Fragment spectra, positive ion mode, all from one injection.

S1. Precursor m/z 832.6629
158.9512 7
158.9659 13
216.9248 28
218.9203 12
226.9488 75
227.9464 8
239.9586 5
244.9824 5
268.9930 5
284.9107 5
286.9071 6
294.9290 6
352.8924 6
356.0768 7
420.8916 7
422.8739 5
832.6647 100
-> Ion formula C48H91NNaO8+; adduct and structure open. This ion alone may not settle the call. Much of the strong signal is not assigned to this ion. Retention time: 10.2 min.

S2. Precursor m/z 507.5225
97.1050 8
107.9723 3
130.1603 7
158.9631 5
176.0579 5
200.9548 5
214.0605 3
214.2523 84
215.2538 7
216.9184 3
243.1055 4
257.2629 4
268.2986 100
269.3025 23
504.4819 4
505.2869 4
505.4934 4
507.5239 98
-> C33H67N2O+; most likely C33H66N2O as [M+H]+. No structure assigned. This scan alone may not settle the call. Estimated probability 0.89. Retention time: 10.2 min.
Annotated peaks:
  214.2523: C14H32N+
  268.2986: C18H38N+
  507.5239: precursor
Ranked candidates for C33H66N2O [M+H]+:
  CCCCCCCCC=CCCCCCCCCNC(=O)NCCCCCCCCCCCCCC (in silico): 0.18
  other: 0.82

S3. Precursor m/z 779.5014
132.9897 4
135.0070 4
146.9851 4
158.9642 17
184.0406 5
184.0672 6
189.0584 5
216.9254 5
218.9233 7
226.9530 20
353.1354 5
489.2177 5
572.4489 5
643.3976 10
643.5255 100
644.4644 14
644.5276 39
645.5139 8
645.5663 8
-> Tentative composition C42H77KO8P+. This ion alone may not settle the call. Estimated probability 0.74. Retention time: 10.4 min.
Annotated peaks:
  132.9897: C2H6KO4+

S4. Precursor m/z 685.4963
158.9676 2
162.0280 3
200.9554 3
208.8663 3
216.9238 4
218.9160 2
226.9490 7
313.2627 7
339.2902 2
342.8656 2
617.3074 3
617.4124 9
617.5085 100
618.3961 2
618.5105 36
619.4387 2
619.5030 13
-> Reads as inorganic or metal-containing ion. This scan alone may not settle the call. Estimated probability 0.78. Retention time: 10.4 min.

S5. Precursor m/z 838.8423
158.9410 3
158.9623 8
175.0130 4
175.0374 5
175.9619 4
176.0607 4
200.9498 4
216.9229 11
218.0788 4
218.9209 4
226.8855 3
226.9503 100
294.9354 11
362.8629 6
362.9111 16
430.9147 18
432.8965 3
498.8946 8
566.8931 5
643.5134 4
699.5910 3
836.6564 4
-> Likely salt cluster ion: C12H8O20F6Na11+. This scan alone may not settle the call. Estimated probability 0.88. Retention time: 10.5 min.

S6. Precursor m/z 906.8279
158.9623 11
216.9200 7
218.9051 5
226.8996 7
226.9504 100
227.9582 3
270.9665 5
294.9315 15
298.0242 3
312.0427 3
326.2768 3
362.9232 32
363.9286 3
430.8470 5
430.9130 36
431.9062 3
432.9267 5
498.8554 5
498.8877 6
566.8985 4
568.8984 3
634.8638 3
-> Likely salt cluster ion: C13H13O26Na14+. This scan alone may not settle the call. Estimated probability 0.88. Retention time: 10.6 min.

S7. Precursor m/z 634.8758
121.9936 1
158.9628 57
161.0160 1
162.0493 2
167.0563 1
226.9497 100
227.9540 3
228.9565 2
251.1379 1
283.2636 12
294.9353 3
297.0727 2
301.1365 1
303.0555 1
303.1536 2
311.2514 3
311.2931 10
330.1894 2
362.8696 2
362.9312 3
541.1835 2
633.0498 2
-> Reads as inorganic or metal-containing ion. Estimated probability 0.80. Retention time: 10.6 min.

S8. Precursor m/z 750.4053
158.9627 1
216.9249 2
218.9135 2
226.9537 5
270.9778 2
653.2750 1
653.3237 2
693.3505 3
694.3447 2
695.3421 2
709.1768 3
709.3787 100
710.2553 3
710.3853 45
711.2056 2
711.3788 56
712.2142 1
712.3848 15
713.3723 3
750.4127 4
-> Tentative formulas, best first: C39H60NO13+, score 0.20. Retention time: 10.6 min.

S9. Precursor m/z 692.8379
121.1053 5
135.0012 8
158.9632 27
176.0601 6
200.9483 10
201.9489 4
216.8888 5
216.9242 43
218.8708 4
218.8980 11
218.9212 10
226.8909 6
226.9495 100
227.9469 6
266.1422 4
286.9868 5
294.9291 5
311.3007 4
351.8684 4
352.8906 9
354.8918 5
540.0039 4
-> Reads as inorganic or metal-containing ion. Estimated probability 0.80. Retention time: 10.7 min.

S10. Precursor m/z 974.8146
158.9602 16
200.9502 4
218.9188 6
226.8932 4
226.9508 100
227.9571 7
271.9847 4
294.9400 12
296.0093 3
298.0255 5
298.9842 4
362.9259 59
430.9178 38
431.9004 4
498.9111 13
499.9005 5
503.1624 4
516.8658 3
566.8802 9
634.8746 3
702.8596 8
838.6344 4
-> Tentative composition C63H108NO6+. This scan alone may not settle the call. Much of the strong signal is not assigned to this ion. Retention time: 10.7 min.

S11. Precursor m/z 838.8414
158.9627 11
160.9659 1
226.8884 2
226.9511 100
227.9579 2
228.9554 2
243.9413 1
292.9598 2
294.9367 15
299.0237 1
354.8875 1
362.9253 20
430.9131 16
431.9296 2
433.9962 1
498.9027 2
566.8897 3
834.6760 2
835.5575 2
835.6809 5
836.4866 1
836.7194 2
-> Likely salt cluster ion: C12H8O20F6Na11+. Estimated probability 0.89. Retention time: 11.0 min.

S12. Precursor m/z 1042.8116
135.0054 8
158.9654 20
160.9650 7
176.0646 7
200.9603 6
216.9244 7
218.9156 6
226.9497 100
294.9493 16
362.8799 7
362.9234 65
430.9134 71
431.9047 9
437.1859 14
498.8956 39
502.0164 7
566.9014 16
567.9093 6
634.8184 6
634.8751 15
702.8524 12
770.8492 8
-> Likely salt cluster ion: C15H11O26F6Na14+. Estimated probability 0.94. Retention time: 11.0 min.

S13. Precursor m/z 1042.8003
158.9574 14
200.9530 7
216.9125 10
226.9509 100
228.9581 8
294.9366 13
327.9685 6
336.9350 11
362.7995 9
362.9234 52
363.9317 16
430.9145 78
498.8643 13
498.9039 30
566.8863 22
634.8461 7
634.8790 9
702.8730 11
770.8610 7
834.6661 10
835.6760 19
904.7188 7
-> Likely salt cluster ion: C15H13O28F3Na15+. Estimated probability 0.95. Retention time: 11.0 min.

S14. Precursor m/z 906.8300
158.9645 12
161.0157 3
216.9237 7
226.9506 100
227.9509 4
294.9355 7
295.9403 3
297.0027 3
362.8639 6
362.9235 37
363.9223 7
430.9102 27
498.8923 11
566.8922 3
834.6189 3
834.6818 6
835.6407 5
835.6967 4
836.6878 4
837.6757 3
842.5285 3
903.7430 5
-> Likely salt cluster ion: C13H13O26Na14+. Estimated probability 0.90. Retention time: 11.1 min.

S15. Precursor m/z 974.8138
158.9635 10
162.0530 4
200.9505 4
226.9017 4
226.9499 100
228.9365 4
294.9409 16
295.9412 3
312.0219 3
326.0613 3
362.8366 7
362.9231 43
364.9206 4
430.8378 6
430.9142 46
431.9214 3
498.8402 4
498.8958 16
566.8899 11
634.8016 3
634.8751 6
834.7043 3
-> Likely salt cluster ion: C14H14O28Na15+. Estimated probability 0.65. Retention time: 11.2 min.

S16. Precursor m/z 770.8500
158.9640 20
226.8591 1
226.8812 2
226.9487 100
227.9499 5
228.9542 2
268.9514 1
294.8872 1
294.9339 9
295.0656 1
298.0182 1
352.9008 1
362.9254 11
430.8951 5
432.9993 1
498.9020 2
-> Likely salt cluster ion: C11H7O18F6Na10+. Estimated probability 0.90. Retention time: 11.2 min.

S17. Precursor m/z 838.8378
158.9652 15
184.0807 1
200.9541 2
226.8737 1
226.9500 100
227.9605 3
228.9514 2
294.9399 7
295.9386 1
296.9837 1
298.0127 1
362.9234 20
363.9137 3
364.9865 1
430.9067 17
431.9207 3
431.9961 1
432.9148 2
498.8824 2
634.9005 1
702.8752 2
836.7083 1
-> Likely salt cluster ion: C12H8O20F6Na11+. Estimated probability 0.89. Retention time: 11.5 min.

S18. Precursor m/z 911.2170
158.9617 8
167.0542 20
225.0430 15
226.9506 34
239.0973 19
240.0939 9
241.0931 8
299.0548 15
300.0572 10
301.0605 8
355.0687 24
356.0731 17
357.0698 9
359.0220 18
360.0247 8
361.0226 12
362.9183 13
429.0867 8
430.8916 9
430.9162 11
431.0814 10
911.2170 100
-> Reads as siloxane background ion. Estimated probability 0.95. Retention time: 11.5 min.

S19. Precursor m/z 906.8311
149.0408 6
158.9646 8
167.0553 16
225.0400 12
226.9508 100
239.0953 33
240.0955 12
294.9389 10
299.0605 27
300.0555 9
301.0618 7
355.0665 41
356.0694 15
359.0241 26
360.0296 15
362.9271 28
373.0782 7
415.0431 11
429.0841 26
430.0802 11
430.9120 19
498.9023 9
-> Likely salt cluster ion: C13H13O26Na14+. This scan alone may not settle the call. Estimated probability 0.86. Retention time: 11.6 min.

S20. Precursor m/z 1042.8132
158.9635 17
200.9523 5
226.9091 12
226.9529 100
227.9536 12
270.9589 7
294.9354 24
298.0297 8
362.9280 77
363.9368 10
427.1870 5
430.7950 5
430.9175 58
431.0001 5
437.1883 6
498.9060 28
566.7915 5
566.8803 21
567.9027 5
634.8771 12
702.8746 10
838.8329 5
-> Likely salt cluster ion: C15H11O26F6Na14+. Estimated probability 0.94. Retention time: 11.6 min.

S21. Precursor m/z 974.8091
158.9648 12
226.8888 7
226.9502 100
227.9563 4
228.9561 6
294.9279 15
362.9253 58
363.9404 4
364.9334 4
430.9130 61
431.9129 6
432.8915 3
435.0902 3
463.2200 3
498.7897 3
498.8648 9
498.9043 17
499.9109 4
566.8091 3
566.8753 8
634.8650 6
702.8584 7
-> Tentative composition C63H108NO6+. This scan alone may not settle the call. Much of the strong signal is not assigned to this ion. Retention time: 11.8 min.

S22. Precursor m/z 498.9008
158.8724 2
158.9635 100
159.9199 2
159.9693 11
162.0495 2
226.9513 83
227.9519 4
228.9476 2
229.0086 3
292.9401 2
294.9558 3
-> Reads as inorganic or metal-containing ion. Estimated probability 0.80. Retention time: 11.9 min.

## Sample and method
Source given for the study: animalia
Mass spectrometer: maXis
Preparation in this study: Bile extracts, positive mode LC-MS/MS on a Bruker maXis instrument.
Method: positive mode LC-MS/MS, maXis
Material: bile
Study: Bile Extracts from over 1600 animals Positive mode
Tags: Bile Acids, Animals, Bile Salts
Repository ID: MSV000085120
